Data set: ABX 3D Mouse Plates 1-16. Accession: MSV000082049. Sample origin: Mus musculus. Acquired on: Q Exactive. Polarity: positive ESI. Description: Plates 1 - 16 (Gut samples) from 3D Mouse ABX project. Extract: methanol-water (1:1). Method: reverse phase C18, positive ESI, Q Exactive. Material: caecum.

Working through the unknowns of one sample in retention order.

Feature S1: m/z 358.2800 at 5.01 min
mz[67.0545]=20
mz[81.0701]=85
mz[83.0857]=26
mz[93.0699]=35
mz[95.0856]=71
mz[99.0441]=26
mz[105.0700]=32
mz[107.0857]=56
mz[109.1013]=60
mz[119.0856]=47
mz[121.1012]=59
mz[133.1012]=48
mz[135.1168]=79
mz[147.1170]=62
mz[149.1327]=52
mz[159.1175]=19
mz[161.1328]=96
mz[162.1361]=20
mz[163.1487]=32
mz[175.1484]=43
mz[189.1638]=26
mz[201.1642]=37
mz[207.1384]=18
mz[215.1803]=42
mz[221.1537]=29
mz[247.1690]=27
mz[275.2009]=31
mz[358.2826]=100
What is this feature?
By mass alone: 149.1327 C11H17+, 147.1170 C11H15+, 135.1168 C10H15+, 133.1012 C10H13+, 121.1012 C9H13+, 119.0856 C9H11+, 109.1013 C8H13+, 107.0857 C8H11+, 105.0700 C8H9+, 99.0441 C5H7O2+, 95.0856 C7H11+, 93.0699 C7H9+, 83.0857 C6H11+, 81.0701 C6H9+, 67.0545 C5H7+. Formula: undetermined. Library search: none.

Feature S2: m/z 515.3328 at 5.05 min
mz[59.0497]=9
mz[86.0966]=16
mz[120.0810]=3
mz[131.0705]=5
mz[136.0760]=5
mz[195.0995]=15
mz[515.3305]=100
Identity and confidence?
By mass alone: 136.0760 C8H10NO+, 131.0705 C6H11O3+, 120.0810 C8H10N+, 86.0966 C5H12N+, 59.0497 C3H7O+. Formula: undetermined. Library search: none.

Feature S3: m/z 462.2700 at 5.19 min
mz[81.0701]=9 "C6H9+"
mz[85.0653]=6 "C5H9O+"
mz[86.0964]=6 "C5H12N+"
mz[95.0854]=7 "C7H11+"
mz[107.0859]=6 "C8H11+"
mz[126.0221]=100 "C2H8NO3S+"
mz[133.1011]=9 "C10H13+"
mz[135.1168]=6 "C10H15+"
mz[145.1024]=8
mz[147.1172]=11 "C11H15+"
mz[157.1020]=6 "C12H13+"
mz[159.1175]=19 "C12H15+"
mz[161.1329]=6 "C12H17+"
mz[185.1329]=19 "C14H17+"
mz[199.1485]=21 "C15H19+"
mz[208.0644]=32 "C7H14NO4S+"
mz[209.1328]=25 "C16H17+"
mz[215.1804]=5 "C16H23+"
mz[225.1646]=9 "C17H21+"
mz[227.1428]=34 "C16H19O+"
mz[227.1781]=13
mz[241.1940]=6
mz[295.2062]=5 "C21H27O+"
mz[319.2429]=43 "C24H31+"
mz[337.2533]=79 "C24H33O+"
mz[338.2566]=6
mz[447.3411]=5
mz[462.2669]=69 "precursor"
What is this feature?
Ion formula probably C26H40NO4S+.

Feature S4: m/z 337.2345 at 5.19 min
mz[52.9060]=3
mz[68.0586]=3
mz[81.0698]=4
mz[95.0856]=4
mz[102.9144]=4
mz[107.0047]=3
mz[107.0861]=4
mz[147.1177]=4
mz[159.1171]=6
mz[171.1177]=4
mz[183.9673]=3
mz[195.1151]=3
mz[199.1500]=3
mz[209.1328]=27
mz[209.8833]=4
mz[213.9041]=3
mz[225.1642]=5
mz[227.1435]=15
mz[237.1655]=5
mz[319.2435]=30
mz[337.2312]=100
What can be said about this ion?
By mass alone: 107.0861 C8H11+, 95.0856 C7H11+, 81.0698 C6H9+. Formula: undetermined. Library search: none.

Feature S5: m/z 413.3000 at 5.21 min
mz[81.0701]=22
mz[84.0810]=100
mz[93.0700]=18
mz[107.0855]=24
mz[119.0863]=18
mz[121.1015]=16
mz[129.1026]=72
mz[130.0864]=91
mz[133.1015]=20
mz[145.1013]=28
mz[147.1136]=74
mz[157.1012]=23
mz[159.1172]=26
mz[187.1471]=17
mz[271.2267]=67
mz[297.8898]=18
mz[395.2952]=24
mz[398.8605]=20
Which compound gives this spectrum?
By mass alone: 159.1172 C12H15+, 157.1012 C12H13+, 145.1013 C11H13+, 133.1015 C10H13+, 130.0864 C6H12NO2+, 129.1026 C6H13N2O+, 121.1015 C9H13+, 119.0863 C9H11+, 107.0855 C8H11+, 93.0700 C7H9+, 84.0810 C5H10N+, 81.0701 C6H9+. Candidate ion formulas, none certain: C22H41N2O5+, score 0.35. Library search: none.

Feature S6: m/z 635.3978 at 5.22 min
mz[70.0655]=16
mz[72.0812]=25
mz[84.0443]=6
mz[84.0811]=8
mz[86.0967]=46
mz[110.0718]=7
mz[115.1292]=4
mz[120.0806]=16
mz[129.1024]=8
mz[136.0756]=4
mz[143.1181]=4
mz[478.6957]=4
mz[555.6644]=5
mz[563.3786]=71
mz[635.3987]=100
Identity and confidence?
By mass alone: 143.1181 C7H15N2O+, 136.0756 C8H10NO+, 129.1024 C6H13N2O+, 120.0806 C8H10N+, 86.0967 C5H12N+, 84.0811 C5H10N+, 84.0443 C4H6NO+, 72.0812 C4H10N+, 70.0655 C4H8N+. Formula: undetermined. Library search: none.

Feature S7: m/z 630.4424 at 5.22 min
mz[55.0546]=3
mz[56.0304]=2
mz[56.0499]=2
mz[56.9751]=2
mz[57.0339]=3
mz[59.0497]=100 "C3H7O+"
mz[70.0654]=12
mz[72.0811]=19
mz[84.0445]=3
mz[84.0810]=9
mz[86.0965]=28
mz[88.0395]=3
mz[102.0553]=2
mz[103.0756]=12 "C5H11O2+"
mz[110.0715]=4
mz[117.0912]=13 "C6H13O2+"
mz[120.0807]=12
mz[129.1025]=4
mz[131.0704]=90 "C6H11O3+"
mz[136.0756]=4
mz[471.1662]=2
mz[533.7342]=3
mz[542.7719]=2
Annotation?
Ion formula probably C30H64NO12+.

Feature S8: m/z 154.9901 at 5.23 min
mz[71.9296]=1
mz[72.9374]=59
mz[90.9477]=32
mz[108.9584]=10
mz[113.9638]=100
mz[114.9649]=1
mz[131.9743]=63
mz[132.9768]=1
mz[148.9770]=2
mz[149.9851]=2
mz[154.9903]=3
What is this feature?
Reads as inorganic or metal-containing ion.
